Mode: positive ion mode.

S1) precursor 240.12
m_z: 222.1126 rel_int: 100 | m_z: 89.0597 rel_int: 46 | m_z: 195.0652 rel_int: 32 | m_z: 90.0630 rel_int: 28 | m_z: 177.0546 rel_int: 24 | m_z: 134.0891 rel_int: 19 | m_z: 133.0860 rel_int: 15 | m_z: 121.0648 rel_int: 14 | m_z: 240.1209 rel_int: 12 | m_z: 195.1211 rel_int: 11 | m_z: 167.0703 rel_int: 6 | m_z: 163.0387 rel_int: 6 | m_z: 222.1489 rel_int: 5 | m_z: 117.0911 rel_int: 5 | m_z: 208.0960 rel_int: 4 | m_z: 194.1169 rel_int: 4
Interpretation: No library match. No confident formula. Fragments with one fitting formula: 133.0860 C6H13O3+, 89.0597 C4H9O2+. Often a marker: 133.0860 (polyethylene glycol unit), 89.0597 (polyethylene glycol unit); isomers are possible. Retention 2.5 min.

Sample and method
Source given for the study: environmental samples
MS platform: Q Exactive
Preparation in this study: Dissolved organic matter extracted by solid phase extraction (PPL); untargeted LC-MS/MS on a Q Exactive.
Extract: solid phase extraction PPL
Material: coral reef dissolved organic matter (PPL extract)
Setting: coral reef incubation experiment
Study: Coral reef DOM - REACTOME Hawaii 2017
Keywords: Coral, Incubation, Marine DOM
